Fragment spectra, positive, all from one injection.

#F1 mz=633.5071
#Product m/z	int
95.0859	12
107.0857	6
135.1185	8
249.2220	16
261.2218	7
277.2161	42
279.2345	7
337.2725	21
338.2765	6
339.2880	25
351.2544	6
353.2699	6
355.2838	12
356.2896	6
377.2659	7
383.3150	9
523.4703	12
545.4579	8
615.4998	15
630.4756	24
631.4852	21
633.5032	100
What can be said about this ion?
Fragments with one fitting formula: 107.0857 C8H11+, 95.0859 C7H11+. RT 10.8 min.

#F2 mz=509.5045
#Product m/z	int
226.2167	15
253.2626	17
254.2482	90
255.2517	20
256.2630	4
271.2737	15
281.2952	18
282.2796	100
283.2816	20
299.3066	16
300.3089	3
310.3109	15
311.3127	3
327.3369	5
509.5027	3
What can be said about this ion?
[M+H]+ of C32H64N2O2; a weak lead is N-[2-(tetradecanoylamino)ethyl]hexadecanamide, CCCCCCCCCCCCCCCC(=O)NCCNC(=O)CCCCCCCCCCCCC or something close to it. Confidence 0.50. RT 11.1 min.
Candidates for C32H64N2O2 [M+H]+, with the chance of each: N-[2-(tetradecanoylamino)ethyl]hexadecanamide, CCCCCCCCCCCCCCCC(=O)NCCNC(=O)CCCCCCCCCCCCC: 0.50; something else: 0.50
Peak assignments: 226.2167 = C14H28NO+; 254.2482 = C16H32NO+; 256.2630 = C16H34NO+; 281.2952 = C18H37N2+; 282.2796 = C18H36NO+; 299.3066 = C18H39N2O+; 310.3109 = C20H40NO+ (loss of C12H25NO); 327.3369 = C20H43N2O+ (loss of C12H22O); 509.5027 = precursor

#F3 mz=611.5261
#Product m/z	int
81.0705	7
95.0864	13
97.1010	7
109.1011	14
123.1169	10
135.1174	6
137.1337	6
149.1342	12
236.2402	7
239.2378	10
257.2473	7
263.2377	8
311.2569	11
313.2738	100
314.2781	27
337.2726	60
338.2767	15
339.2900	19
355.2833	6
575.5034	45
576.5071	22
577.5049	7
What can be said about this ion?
Ion C37H71O6+, likely [M+H]+ of C37H70O6; structure open. Confidence 0.96. RT 11.0 min.
Peak assignments: 81.0705 = C6H9+; 95.0864 = C7H11+; 97.1010 = C7H13+; 109.1011 = C8H13+; 123.1169 = C9H15+; 135.1174 = C10H15+; 137.1337 = C10H17+; 239.2378 = C16H31O+; 257.2473 = C16H33O2+; 263.2377 = C18H31O+; 313.2738 = C19H37O3+; 339.2900 = C21H39O3+; 575.5034 = C37H67O4+ (loss of 2 H2O)

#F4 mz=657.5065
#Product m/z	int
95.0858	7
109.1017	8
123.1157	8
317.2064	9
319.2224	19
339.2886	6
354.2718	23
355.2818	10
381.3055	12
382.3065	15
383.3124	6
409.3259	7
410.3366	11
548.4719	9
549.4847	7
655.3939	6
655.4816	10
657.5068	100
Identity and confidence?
Ion formula C39H70NaO6+; adduct and structure open. This scan alone may not settle the call. RT 11.3 min.

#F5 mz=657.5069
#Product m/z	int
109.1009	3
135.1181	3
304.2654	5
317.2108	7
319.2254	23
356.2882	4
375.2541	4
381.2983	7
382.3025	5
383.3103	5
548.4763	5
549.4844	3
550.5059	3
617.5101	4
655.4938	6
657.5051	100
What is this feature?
Tentative composition C39H70NaO6+. Confidence 0.75. RT 11.2 min.
Peak assignments: 109.1009 = C8H13+; 317.2108 = C20H29O3+; 319.2254 = C18H32NaO3+; 375.2541 = C23H35O4+; 381.2983 = C21H42NaO4+; 657.5051 = precursor

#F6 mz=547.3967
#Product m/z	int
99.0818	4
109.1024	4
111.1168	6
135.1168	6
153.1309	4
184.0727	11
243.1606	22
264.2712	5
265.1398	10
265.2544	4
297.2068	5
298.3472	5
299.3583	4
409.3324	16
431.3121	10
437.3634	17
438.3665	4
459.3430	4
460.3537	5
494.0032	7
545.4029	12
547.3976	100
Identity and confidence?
Fragments with one fitting formula: 135.1168 C10H15+, 111.1168 C8H15+. RT 10.9 min.

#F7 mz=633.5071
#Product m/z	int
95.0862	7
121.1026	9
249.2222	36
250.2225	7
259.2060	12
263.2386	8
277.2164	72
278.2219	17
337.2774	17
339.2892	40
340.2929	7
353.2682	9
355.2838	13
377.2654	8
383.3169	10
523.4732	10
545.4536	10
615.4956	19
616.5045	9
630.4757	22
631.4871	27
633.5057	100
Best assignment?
Ion C37H70NaO6+, likely [M+Na]+ of C37H70O6; structure open. Confidence 0.78. RT 10.8 min.
Peak assignments: 95.0862 = C7H11+; 249.2222 = C17H29O+; 259.2060 = C18H27O+; 277.2164 = C18H29O2+; 339.2892 = C21H39O3+; 383.3169 = C23H43O4+; 523.4732 = C33H63O4+ (loss of C4H7NaO2); 545.4536 = C33H62NaO4+ (loss of C4H8O2); 615.4956 = C37H68NaO5+ (loss of H2O); 633.5057 = precursor

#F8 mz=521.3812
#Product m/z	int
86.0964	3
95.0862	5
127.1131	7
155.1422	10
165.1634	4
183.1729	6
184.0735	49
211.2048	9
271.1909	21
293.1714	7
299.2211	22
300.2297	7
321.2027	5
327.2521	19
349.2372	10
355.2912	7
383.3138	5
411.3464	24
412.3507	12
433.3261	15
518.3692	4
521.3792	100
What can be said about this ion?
Fragments with one fitting formula: 95.0862 C7H11+, 86.0964 C5H12N+. RT 10.8 min.

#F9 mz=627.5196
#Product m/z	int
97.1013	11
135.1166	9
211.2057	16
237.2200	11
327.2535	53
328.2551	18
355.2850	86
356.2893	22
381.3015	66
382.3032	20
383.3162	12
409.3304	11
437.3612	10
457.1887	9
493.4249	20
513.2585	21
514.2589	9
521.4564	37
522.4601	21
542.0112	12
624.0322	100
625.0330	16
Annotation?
Fragments with one fitting formula: 97.1013 C7H13+. RT 11.2 min.

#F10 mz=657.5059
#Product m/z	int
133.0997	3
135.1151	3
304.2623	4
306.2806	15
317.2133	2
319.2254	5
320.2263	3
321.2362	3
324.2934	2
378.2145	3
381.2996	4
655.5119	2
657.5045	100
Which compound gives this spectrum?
Ion formula C39H70NaO6+; adduct and structure open. This scan alone may not settle the call. RT 11.2 min.

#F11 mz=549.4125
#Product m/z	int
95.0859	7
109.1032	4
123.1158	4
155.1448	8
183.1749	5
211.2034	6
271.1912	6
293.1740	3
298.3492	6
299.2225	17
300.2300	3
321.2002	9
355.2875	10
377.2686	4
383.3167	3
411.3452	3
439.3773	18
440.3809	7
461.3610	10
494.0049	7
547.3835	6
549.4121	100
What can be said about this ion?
Tentative composition C31H58NaO6+. RT 11.3 min.

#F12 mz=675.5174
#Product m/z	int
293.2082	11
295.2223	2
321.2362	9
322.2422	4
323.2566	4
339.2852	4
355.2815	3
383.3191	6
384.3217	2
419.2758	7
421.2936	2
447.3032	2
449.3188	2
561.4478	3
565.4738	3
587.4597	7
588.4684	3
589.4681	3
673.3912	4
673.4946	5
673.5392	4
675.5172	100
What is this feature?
Tentative composition C39H72NaO7+. This scan alone may not settle the call. RT 11.7 min.

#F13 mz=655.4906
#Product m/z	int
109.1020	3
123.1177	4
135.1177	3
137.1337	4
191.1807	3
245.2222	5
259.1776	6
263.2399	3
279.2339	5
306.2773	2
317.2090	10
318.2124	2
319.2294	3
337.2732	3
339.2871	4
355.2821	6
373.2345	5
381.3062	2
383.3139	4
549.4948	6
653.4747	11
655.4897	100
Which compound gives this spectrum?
Tentative composition C39H68NaO6+. This scan alone may not settle the call. RT 10.9 min.

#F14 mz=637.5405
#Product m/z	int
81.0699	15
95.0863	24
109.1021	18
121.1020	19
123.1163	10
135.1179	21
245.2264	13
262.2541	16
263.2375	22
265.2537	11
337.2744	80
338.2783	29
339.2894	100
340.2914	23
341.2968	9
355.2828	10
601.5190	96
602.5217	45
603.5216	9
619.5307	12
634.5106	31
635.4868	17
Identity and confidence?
Tentative composition C39H73O6+. RT 11.0 min.
Peak assignments: 81.0699 = C6H9+; 95.0863 = C7H11+; 109.1021 = C8H13+; 121.1020 = C9H13+; 123.1163 = C9H15+; 135.1179 = C10H15+; 245.2264 = C18H29+; 263.2375 = C18H31O+; 265.2537 = C18H33O+; 337.2744 = C21H37O3+; 339.2894 = C21H39O3+; 601.5190 = C39H69O4+ (loss of 2 H2O); 619.5307 = C39H71O5+ (loss of H2O)

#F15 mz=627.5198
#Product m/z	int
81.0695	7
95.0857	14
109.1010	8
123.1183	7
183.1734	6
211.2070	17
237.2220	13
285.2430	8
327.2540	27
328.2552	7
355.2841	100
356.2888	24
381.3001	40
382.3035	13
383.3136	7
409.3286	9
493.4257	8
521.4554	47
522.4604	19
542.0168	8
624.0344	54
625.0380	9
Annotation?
Fragments with one fitting formula: 109.1010 C8H13+, 95.0857 C7H11+. RT 11.2 min.

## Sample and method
Source given for the study: food metagenome
MS platform: maXis
Preparation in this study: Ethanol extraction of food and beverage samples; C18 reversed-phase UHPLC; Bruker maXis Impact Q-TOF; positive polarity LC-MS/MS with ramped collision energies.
Material: food and beverage
Extract: ethanol
Method: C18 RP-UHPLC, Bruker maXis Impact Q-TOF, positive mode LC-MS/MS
Dataset: Global Foodomics dataset 3500
